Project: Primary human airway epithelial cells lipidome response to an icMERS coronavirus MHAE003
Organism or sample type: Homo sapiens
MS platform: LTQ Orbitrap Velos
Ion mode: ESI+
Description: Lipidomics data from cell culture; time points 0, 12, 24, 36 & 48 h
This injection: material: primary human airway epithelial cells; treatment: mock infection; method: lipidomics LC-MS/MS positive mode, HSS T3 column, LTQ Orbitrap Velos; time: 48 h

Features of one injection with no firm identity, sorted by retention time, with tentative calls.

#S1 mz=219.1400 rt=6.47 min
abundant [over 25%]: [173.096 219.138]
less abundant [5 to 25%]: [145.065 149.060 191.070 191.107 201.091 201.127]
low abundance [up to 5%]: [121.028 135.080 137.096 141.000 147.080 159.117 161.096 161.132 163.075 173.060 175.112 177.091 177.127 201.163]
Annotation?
Ion C14H19O2+, likely [M+H]+ of C14H18O2; structure open.
Peaks: 135.080 C9H11O+ (C5H8O lost) | 145.065 C10H9O+ (C4H10O lost) | 147.080 C10H11O+ (C4H8O lost) | 149.060 C9H9O2+ (C5H10 lost) | 159.117 C12H15+ (C2H4O2 lost) | 161.132 C12H17+ (C2H2O2 lost) | 163.075 C10H11O2+ (C4H8 lost) | 173.096 C12H13O+ (C2H6O lost) | 175.112 C12H15O+ (C2H4O lost) | 177.091 C11H13O2+ (C3H6 lost) | 177.127 C12H17O+ (C2H2O lost) | 191.107 C12H15O2+ (C2H4 lost) | 201.127 C14H17O+ (H2O lost) | 219.138 precursor

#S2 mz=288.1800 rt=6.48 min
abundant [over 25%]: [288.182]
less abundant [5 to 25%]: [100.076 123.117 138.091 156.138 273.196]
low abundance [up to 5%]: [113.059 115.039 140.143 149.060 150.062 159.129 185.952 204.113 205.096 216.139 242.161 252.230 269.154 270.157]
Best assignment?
Precursor loses C5H8O4 to 156.138. Low-mass fragments fit 140.143 C9H18N+, 123.117 C9H15+, 115.039 C5H7O3+.

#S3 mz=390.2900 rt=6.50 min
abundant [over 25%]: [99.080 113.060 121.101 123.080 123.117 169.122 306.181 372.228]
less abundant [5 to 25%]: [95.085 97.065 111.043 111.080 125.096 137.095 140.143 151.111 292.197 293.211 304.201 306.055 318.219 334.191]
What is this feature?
Low-mass fragments fit 140.143 C9H18N+, 123.117 C9H15+, 121.101 C9H13+, 95.085 C7H11+.

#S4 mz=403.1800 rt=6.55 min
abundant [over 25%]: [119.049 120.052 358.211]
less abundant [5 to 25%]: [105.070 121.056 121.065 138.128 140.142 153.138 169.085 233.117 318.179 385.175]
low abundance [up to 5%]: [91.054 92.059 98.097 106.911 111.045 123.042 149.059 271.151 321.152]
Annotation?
Low-mass fragments fit 153.138 C9H17N2+, 138.128 C9H16N+, 105.070 C8H9+.

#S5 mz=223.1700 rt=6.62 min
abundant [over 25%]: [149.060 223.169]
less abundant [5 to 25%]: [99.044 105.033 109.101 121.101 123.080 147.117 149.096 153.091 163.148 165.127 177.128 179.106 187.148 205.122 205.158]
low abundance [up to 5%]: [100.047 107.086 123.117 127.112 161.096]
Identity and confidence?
Ion C14H23O2+, likely [M+H]+ of C14H22O2; structure open.
Peaks: 99.044 C5H7O2+ | 105.033 C7H5O+ | 107.086 C8H11+ | 109.101 C8H13+ | 121.101 C9H13+ | 123.080 C8H11O+ | 123.117 C9H15+ | 127.112 C8H15O+ (C6H8O lost) | 147.117 C11H15+ (C3H8O2 lost) | 149.096 C10H13O+ (C4H10O lost) | 153.091 C9H13O2+ (C5H10 lost) | 161.096 C11H13O+ (C3H10O lost) | 163.148 C12H19+ (C2H4O2 lost) | 165.127 C11H17O+ (C3H6O lost) | 177.128 C12H17O+ (C2H6O lost) | 179.106 C11H15O2+ (C3H8 lost) | 187.148 C14H19+ (2 H2O lost) | 205.158 C14H21O+ (H2O lost) | 223.169 precursor

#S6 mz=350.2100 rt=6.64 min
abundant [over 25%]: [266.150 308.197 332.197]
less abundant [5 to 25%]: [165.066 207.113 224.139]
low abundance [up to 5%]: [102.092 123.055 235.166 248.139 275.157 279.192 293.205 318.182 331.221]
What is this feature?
Ion C18H28N3O4+, likely [M+H]+ of C18H27N3O4; structure open.
Peaks: 165.066 C8H9N2O2+ | 207.113 C11H15N2O2+ | 224.139 C11H18N3O2+ | 266.150 C13H20N3O3+ (C5H8O lost) | 308.197 C16H26N3O3+ (C2H2O lost) | 332.197 C18H26N3O3+ (H2O lost)

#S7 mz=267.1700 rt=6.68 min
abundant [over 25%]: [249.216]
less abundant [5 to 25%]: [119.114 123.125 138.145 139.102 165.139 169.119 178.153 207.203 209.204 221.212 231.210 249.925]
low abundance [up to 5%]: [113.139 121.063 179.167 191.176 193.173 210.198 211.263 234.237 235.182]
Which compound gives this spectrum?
Best ion formula, uncertain: C14H23N2O3+. A better scan would help confirm this. Some main peaks are unassigned, so the spectrum may be mixed.

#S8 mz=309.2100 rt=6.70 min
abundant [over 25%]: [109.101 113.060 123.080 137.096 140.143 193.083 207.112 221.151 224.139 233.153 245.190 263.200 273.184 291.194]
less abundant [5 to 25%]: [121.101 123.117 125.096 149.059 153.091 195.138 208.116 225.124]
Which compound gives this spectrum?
Low-mass fragments fit 140.143 C9H18N+, 123.117 C9H15+, 121.101 C9H13+, 109.101 C8H13+.
